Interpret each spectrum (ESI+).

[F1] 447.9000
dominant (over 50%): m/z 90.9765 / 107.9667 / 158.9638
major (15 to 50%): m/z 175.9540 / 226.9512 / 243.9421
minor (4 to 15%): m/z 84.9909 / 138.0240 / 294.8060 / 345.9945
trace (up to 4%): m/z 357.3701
Likely inorganic or metal-containing ion. RT = 5.8 min

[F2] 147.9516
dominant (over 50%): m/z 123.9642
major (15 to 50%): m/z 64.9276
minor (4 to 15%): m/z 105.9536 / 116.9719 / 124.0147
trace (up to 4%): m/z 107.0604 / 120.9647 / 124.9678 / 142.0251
Likely inorganic or metal-containing ion. RT = 6.0 min

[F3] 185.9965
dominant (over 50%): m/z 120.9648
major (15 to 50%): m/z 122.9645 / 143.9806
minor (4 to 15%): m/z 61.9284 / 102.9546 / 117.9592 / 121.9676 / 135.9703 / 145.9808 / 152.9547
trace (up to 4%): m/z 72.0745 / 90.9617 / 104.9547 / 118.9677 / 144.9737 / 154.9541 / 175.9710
Likely inorganic or metal-containing ion. RT = 6.0 min

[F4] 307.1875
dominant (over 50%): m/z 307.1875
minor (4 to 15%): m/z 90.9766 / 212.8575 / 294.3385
Tentative composition C16H28NaO4+. This ion alone may not settle the call. RT = 10.5 min

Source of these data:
Mass spectrometer: Q Exactive
Sample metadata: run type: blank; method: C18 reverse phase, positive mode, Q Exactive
Title: CMI - SEED - Cecum Metabolomics
